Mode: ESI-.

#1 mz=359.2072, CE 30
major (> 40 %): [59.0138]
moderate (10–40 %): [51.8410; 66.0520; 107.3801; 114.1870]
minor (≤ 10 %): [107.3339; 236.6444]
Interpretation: The ion is C18H31O7-. A better scan would help confirm this. The spectrum may be mixed. Observed at 518 s.
Assigned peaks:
59.0138: C2H3O2-

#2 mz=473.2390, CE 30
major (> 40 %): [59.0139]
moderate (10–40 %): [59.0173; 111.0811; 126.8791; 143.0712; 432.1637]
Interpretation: Best ion formula, uncertain: C23H37O10-. A better scan would help confirm this. The spectrum may be mixed. Observed at 518 s.
Assigned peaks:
143.0712: C7H11O3-
111.0811: C7H11O-
59.0139: C2H3O2-

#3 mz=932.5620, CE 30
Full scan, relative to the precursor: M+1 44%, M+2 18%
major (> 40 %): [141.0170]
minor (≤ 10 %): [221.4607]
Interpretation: Best ion formula, uncertain: C49H84NNaO12P-. This ion alone may not settle the call. Observed at 520 s.
Assigned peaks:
141.0170: C4H6NaO4-

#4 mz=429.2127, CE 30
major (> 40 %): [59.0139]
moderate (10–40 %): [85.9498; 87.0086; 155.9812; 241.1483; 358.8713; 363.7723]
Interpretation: Best ion formula, uncertain: C21H33O9-. A better scan would help confirm this. The spectrum may be mixed. Observed at 517 s.
Assigned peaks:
87.0086: C3H3O3-
59.0139: C2H3O2-

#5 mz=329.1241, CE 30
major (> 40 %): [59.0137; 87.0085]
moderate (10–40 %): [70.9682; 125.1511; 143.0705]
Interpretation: Best ion formula, uncertain: C15H21O8-. A better scan would help confirm this. The spectrum may be mixed. Observed at 518 s.
Assigned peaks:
143.0705: C7H11O3-
87.0085: C3H3O3-
59.0137: C2H3O2-

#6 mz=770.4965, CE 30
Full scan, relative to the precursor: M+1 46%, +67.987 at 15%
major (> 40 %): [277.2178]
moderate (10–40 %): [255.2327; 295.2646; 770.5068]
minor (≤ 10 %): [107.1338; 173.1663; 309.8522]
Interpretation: Tentatively the lipid PS 35:3 (C41H74NO10P, [M-H]-). Observed at 517 s.
Assigned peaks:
770.5068: C41H73NO10P- (precursor)
295.2646: C19H35O2-
277.2178: C18H29O2-
255.2327: C16H31O2-

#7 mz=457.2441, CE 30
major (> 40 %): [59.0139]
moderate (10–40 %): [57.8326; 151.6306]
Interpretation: Best ion formula, uncertain: C23H37O9-. A better scan would help confirm this. The spectrum may be mixed. Observed at 518 s.
Assigned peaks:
59.0139: C2H3O2-

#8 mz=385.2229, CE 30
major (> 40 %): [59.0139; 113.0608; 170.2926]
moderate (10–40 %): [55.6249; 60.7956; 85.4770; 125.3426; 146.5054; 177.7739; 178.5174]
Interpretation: Best ion formula, uncertain: C20H33O7-. Some main peaks are unassigned, so the spectrum may be mixed. The spectrum may be mixed. Observed at 520 s.

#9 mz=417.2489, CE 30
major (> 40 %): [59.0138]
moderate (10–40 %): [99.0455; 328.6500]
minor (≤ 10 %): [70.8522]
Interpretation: The ion is C21H37O8-. The spectrum may be mixed. Observed at 518 s.
Assigned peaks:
99.0455: C5H7O2-
59.0138: C2H3O2-

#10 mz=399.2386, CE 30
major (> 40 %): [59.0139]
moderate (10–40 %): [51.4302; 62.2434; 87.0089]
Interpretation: The ion is C21H35O7-. The spectrum may be mixed. Observed at 517 s.
Assigned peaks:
87.0089: C3H3O3-
59.0139: C2H3O2-

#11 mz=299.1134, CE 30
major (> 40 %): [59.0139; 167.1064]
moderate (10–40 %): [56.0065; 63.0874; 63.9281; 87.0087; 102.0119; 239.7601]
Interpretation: Best ion formula, uncertain: C14H19O7-. A better scan would help confirm this. The spectrum may be mixed. Observed at 519 s.
Assigned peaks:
87.0087: C3H3O3-
59.0139: C2H3O2-

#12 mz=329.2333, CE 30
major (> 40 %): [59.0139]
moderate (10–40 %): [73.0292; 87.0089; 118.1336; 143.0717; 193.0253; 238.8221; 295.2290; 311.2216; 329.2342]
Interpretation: Best ion formula, uncertain: C18H33O5-. The spectrum may be mixed. Observed at 520 s.
Assigned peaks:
329.2342: C18H33O5- (precursor)
143.0717: C7H11O3-
87.0089: C3H3O3-
73.0292: C3H5O2-
59.0139: C2H3O2-

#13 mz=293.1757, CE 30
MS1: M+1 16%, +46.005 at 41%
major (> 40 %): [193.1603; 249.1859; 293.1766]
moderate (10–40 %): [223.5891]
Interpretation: C17H25O4-; most likely C17H26O4 as [M-H]-. No structure assigned. A better scan would help confirm this. Observed at 518 s.
Assigned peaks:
293.1766: C17H25O4- (precursor)
249.1859: C16H25O2-
193.1603: C13H21O-

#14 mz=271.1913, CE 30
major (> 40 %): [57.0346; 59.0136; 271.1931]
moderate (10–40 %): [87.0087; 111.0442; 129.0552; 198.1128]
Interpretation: Best ion formula, uncertain: C15H27O4-. The spectrum may be mixed. Observed at 517 s.
Assigned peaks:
271.1931: C15H27O4- (precursor)
129.0552: C6H9O3-
111.0442: C6H7O2-
87.0087: C3H3O3-
59.0136: C2H3O2-
57.0346: C3H5O-

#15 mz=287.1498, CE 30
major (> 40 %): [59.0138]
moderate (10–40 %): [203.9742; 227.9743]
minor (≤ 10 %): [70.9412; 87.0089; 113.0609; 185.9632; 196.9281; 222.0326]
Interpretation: Best ion formula, uncertain: C14H23O6-. The spectrum may be mixed. Observed at 517 s.
Assigned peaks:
113.0609: C6H9O2-
87.0089: C3H3O3-
59.0138: C2H3O2-

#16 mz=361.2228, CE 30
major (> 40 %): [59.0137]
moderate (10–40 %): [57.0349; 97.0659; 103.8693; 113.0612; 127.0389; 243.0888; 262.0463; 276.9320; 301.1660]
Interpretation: Best ion formula, uncertain: C18H33O7-. The spectrum may be mixed. Observed at 520 s.
Assigned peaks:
301.1660: C15H25O6-
113.0612: C6H9O2-
97.0659: C6H9O-
59.0137: C2H3O2-
57.0349: C3H5O-

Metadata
Organism: Caenorhabditis elegans
Acquired on: Thermo Orbitrap ID-X Tribrid
Sample metadata: method: negative mode lipidomics, C18; medium: NGM plates with OP50, 51 mM NaCl; material: whole worms (day 1 adults); time: day 1 adult; genotype: wild type; chromatography: Reversed phase; Thermo Accucore Vanquish C18+ UHPLC (100 x 2.1mm, 1.5um)
Dataset: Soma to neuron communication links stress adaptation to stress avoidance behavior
